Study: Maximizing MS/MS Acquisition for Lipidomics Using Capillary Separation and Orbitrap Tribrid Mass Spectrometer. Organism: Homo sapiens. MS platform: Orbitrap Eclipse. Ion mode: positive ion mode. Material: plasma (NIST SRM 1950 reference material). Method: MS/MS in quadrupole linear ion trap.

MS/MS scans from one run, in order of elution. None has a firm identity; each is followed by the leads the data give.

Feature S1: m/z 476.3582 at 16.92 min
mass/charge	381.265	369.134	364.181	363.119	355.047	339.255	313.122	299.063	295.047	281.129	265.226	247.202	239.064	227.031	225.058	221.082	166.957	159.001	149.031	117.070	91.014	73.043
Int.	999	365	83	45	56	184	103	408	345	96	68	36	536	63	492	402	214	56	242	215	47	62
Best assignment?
Likely siloxane background ion. A better scan would help confirm this.

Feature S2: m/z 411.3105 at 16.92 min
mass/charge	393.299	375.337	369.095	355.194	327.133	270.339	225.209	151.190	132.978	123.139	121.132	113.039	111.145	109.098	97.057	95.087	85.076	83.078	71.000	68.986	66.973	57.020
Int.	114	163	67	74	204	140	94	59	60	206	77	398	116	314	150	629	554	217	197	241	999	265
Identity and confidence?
Neutral losses: H2O to 393.299. No formula scored well. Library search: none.

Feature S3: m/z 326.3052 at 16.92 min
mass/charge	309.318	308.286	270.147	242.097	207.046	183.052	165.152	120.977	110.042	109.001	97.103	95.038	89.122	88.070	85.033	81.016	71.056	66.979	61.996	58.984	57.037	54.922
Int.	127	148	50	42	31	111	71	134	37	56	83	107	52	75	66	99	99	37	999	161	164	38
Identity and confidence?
Tentative composition C20H40NO2+. Some main peaks are unassigned, so the spectrum may be mixed.

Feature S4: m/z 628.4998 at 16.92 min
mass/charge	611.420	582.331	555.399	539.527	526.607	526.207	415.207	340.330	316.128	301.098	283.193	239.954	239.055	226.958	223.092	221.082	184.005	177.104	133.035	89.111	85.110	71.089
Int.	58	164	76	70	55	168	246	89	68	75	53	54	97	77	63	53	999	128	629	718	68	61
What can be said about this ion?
Tentative composition C32H70NO10+. A better scan would help confirm this. Some main peaks are unassigned, so the spectrum may be mixed.

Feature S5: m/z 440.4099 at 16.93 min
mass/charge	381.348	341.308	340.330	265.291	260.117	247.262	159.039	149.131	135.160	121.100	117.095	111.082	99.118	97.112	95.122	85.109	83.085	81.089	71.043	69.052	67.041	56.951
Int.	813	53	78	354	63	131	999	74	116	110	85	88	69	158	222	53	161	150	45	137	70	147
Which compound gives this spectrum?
Ion formula C27H54NO3+; adduct and structure open. A better scan would help confirm this. Some main peaks are unassigned, so the spectrum may be mixed.

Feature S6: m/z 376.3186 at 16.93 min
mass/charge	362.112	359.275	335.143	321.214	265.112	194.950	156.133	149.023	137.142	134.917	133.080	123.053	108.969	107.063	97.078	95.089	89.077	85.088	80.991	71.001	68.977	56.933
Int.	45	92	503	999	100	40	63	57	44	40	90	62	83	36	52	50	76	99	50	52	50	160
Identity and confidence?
Ion formula C22H43NNaO2+; adduct and structure open. Another ion of the same compound would help confirm this. Some main peaks are unassigned, so the spectrum may be mixed.

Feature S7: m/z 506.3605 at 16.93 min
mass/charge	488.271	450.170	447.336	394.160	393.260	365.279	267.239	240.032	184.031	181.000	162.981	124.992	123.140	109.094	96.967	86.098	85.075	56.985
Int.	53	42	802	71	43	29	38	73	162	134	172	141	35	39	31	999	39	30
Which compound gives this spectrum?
Tentative composition C26H53NO6P+.

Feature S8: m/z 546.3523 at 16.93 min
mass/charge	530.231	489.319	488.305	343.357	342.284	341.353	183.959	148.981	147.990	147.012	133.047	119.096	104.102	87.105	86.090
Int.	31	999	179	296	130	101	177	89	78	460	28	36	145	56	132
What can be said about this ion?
Ion formula C26H54NNaO7P+; adduct and structure open. A better scan would help confirm this.

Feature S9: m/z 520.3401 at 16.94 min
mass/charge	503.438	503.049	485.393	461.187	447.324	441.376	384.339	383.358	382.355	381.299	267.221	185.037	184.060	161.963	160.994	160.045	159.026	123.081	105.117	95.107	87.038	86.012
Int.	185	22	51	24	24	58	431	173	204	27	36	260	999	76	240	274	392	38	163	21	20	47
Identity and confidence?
Tentative composition C26H51NO7P+. A better scan would help confirm this.

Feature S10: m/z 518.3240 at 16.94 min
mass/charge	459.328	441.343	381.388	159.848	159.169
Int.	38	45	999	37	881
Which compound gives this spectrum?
Tentative composition C24H50NNaO7P+. Another ion of the same compound would help confirm this. Some main peaks are unassigned, so the spectrum may be mixed.

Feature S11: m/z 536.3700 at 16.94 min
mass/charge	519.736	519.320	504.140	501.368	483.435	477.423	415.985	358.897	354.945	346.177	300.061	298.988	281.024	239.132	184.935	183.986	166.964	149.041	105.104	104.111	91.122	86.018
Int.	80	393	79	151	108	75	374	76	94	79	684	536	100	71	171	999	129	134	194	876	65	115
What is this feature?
Tentative composition C27H55NO7P+. Some main peaks are unassigned, so the spectrum may be mixed.

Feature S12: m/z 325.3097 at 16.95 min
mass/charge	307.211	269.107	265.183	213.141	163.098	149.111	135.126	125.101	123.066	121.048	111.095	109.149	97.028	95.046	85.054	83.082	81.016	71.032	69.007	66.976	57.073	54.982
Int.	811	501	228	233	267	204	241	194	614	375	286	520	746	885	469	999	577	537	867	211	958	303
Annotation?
No formula scored well. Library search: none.

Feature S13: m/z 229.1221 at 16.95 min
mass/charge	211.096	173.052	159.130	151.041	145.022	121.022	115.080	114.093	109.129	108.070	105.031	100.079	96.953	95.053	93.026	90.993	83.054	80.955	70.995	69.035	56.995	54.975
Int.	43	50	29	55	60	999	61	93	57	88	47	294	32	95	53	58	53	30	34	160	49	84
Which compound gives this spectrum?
Ion formula C15H17O2+; adduct and structure open. A better scan would help confirm this. Some main peaks are unassigned, so the spectrum may be mixed.

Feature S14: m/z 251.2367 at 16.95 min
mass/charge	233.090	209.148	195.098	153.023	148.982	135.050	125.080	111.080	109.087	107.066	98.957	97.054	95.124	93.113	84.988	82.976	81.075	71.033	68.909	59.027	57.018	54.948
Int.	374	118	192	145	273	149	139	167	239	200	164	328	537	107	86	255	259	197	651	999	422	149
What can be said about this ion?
Ion formula C17H31O+; adduct and structure open. A better scan would help confirm this. Some main peaks are unassigned, so the spectrum may be mixed.

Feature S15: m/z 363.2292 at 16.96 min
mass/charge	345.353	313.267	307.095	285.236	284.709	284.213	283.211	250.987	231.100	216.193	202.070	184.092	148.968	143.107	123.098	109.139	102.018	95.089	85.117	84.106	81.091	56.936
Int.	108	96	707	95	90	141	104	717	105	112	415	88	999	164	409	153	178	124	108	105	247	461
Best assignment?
Tentative composition C23H32NaO2+. Another ion of the same compound would help confirm this. Some main peaks are unassigned, so the spectrum may be mixed.

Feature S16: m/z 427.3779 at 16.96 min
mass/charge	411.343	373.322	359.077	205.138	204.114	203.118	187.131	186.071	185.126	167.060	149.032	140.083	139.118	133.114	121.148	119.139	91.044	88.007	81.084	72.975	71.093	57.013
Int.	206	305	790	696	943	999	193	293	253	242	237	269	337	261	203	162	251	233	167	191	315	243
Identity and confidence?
Ion formula C26H51O4+; adduct and structure open. A better scan would help confirm this. Some main peaks are unassigned, so the spectrum may be mixed.

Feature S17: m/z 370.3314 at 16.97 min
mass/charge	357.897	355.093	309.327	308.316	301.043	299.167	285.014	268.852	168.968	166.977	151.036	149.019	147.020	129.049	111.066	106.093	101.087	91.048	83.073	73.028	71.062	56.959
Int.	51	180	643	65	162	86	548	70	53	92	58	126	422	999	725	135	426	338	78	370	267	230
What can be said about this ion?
Tentative composition C22H44NO3+. Some main peaks are unassigned, so the spectrum may be mixed.

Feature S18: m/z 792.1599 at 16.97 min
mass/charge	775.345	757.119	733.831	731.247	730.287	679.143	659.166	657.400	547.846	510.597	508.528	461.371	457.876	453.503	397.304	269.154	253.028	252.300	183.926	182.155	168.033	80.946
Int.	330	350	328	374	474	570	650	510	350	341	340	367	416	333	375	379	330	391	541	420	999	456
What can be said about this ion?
Neutral losses: H2O + NH3 to 757.119. No formula scored well. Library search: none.

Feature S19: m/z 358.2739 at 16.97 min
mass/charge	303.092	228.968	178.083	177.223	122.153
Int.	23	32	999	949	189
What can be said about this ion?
Ion formula C23H36NO2+; adduct and structure open. A better scan would help confirm this. Some main peaks are unassigned, so the spectrum may be mixed.

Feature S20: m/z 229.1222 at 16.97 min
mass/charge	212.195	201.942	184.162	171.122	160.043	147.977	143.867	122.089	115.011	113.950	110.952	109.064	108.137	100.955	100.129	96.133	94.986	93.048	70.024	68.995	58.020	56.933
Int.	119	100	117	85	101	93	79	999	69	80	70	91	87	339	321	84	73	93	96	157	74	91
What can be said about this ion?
Ion formula C15H17O2+; adduct and structure open. A better scan would help confirm this. Some main peaks are unassigned, so the spectrum may be mixed.

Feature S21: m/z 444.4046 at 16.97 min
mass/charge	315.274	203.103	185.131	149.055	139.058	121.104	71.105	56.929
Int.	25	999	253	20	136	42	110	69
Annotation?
Ion formula C26H54NO4+; adduct and structure open. A better scan would help confirm this. Some main peaks are unassigned, so the spectrum may be mixed.

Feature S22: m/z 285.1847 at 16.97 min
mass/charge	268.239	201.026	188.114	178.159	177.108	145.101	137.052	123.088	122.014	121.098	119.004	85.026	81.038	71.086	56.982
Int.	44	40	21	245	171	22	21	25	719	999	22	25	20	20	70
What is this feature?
Ion formula C19H25O2+; adduct and structure open. A better scan would help confirm this. Some main peaks are unassigned, so the spectrum may be mixed.
